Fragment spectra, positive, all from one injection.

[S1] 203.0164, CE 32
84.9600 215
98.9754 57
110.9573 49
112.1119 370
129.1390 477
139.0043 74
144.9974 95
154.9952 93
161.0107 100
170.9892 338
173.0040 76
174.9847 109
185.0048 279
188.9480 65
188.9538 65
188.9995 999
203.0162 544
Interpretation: Best ion formula, uncertain: C5H8NaO7+. The call may need more than this one scan. The spectrum may be mixed. RT 352 s.

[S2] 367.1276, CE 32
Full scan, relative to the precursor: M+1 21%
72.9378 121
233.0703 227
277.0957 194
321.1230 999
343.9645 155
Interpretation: Mass differences fit CH2O2 to 321.1230. Ranked ion formulas (unconfirmed): C16H25NaO6P+ (72% of fragment height). RT 354 s.

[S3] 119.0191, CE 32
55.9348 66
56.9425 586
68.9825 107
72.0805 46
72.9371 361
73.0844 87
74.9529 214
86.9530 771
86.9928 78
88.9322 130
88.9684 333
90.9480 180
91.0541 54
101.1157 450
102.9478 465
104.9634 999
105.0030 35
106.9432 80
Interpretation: Reads as inorganic or metal-containing ion. (p = 0.80) The spectrum may be mixed. RT 358 s.

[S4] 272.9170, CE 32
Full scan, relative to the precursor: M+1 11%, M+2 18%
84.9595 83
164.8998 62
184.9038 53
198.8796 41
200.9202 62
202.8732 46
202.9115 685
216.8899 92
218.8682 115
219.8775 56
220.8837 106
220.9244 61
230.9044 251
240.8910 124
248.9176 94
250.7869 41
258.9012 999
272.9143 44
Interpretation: Reads as inorganic or metal-containing ion. (p = 0.80). RT 359 s.

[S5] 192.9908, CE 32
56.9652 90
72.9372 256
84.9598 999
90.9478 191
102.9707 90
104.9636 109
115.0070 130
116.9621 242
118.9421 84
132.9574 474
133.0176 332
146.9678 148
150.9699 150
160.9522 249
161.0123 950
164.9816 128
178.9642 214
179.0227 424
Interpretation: Reads as inorganic or metal-containing ion. (p = 0.80) The spectrum may be mixed. RT 361 s.

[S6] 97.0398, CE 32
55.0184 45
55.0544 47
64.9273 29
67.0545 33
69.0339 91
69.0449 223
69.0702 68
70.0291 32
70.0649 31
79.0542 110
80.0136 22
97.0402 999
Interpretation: C4H5N2O+; most likely C4H4N2O as [M+H]+. No structure assigned. The spectrum may be mixed. RT 361 s.

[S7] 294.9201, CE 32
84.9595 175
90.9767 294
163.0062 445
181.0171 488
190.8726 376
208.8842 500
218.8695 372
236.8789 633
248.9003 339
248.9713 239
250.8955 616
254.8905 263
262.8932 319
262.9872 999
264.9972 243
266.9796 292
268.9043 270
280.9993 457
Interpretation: Reads as inorganic or metal-containing ion. (p = 0.65) The spectrum may be mixed. RT 363 s.

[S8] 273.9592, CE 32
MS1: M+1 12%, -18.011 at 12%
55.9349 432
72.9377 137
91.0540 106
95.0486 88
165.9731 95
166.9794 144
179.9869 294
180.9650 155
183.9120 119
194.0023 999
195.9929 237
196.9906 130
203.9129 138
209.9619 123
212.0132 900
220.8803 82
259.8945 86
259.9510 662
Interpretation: Mass differences fit SO3 to 194.0023. RT 365 s.

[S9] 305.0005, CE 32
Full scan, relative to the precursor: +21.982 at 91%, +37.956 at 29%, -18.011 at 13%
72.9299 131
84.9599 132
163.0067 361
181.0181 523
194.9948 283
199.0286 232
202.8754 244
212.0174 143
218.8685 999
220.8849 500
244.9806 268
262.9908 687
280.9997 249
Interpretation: Mass differences fit C2H2O to 262.9908, C2H4O2 to 244.9806. RT 366 s.

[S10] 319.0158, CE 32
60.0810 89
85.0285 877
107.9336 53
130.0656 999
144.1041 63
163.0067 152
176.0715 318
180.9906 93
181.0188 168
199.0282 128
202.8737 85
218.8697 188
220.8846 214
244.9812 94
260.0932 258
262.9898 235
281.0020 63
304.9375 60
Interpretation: Low-mass fragments fit 85.0285 C4H5O2+, 60.0810 C3H10N+. Commonly read as 85.0285 (the acylcarnitine marker), though other structures fit. The spectrum may be mixed. RT 366 s.

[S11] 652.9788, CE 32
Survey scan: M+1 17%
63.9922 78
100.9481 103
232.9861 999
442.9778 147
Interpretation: Reads as inorganic or metal-containing ion. (p = 0.65). RT 366 s.

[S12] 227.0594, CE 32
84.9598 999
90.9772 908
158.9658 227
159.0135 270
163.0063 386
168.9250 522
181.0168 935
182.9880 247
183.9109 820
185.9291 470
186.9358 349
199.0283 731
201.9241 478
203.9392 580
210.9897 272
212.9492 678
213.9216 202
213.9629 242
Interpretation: Mass differences fit C2H4 to 199.0283, C2H6O to 181.0168. The spectrum may be mixed. RT 367 s.

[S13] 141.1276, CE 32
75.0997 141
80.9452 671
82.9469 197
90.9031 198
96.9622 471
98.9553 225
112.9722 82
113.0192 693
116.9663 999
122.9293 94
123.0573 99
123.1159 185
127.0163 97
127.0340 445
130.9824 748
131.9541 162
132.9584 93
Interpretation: Best ion formula, uncertain: C9H17O+. Some main peaks are unassigned, so the spectrum may be mixed. The spectrum may be mixed. RT 375 s.

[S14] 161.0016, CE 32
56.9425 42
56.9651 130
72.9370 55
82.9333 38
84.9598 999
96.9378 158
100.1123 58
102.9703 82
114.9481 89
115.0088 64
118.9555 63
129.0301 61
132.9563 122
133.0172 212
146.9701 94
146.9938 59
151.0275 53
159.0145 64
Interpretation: Reads as inorganic or metal-containing ion. (p = 0.80) The spectrum may be mixed. RT 375 s.

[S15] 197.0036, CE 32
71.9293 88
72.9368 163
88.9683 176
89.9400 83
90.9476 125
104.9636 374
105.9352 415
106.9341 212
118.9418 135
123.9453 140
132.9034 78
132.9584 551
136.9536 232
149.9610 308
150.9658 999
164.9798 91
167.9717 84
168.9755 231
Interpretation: Reads as inorganic or metal-containing ion. (p = 0.80) The spectrum may be mixed. RT 378 s.

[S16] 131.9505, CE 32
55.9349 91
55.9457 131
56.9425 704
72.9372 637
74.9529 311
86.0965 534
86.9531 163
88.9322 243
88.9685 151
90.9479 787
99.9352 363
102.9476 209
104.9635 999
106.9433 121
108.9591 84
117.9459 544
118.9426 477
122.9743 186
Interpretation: Reads as inorganic or metal-containing ion. (p = 0.80) The spectrum may be mixed. RT 379 s.

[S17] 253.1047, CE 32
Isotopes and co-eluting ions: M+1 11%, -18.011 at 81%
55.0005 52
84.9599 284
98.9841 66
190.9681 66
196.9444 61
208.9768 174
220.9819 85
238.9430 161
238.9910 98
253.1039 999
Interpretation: Reads as inorganic or metal-containing ion. (p = 0.80). RT 380 s.

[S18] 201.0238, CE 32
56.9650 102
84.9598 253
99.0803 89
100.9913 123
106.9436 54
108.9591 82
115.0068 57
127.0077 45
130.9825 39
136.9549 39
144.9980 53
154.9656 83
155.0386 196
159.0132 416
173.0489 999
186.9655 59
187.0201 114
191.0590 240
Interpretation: Mass differences fit C2H2O to 159.0132. The spectrum may be mixed. RT 381 s.

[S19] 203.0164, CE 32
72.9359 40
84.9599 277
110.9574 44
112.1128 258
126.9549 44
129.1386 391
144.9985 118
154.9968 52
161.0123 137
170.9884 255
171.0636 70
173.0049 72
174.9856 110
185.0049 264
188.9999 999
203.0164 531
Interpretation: Best ion formula, uncertain: C5H8NaO7+. The call may need more than this one scan. The spectrum may be mixed. RT 383 s.

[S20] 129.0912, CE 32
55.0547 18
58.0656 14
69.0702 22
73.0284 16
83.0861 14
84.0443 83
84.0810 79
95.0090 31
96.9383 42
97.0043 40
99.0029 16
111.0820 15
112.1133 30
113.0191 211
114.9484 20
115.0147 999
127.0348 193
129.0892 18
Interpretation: Best ion formula, uncertain: C7H13O2+. Some main peaks are unassigned, so the spectrum may be mixed. The spectrum may be mixed. RT 384 s.

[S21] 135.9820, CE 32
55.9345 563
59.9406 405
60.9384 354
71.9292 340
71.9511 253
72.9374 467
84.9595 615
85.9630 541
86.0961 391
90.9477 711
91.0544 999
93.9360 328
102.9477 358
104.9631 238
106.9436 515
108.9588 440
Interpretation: Reads as inorganic or metal-containing ion. (p = 0.80) The spectrum may be mixed. RT 384 s.

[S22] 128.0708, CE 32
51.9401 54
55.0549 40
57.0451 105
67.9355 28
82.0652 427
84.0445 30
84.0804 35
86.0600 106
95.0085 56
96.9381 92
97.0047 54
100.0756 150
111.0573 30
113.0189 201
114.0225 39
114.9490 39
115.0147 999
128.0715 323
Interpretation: The ion is C6H10NO2+. A better scan would help confirm this. The spectrum may be mixed. RT 385 s.

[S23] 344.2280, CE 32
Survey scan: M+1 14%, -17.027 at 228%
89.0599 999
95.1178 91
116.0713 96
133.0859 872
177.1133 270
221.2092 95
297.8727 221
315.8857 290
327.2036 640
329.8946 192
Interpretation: [M+NH4]+ of C14H30O8; best candidate, uncertain: heptaethylene glycol, OCCOCCOCCOCCOCCOCCOCCO. This ion alone may not settle the call. (p = 0.58). RT 388 s.
Assigned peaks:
  133.0859 C6H13O3+
  89.0599 C4H9O2+

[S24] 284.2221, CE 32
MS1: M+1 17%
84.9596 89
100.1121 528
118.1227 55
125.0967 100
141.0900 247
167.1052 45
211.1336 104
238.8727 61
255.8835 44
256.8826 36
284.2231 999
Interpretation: Best ion formula, uncertain: C16H30NO3+. This ion alone may not settle the call. (p = 0.61). RT 388 s.
Assigned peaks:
  284.2231 C16H30NO3+ (precursor)
  211.1336 C12H19O3+ (loss of C4H11N)
  125.0967 C8H13O+
  118.1227 C6H16NO+
  100.1121 C6H14N+

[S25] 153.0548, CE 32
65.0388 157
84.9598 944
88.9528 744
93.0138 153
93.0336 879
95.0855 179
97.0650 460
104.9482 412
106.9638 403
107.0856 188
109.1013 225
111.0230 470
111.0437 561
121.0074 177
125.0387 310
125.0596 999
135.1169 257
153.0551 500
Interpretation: The ion is C8H9O3+. Some main peaks are unassigned, so the spectrum may be mixed. The spectrum may be mixed. RT 388 s.

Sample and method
Organism: Homo sapiens
Instrument: Thermo Q Exactive HF-X Orbitrap
Material: NIST SRM 1950 blood plasma
Run type: standard
Run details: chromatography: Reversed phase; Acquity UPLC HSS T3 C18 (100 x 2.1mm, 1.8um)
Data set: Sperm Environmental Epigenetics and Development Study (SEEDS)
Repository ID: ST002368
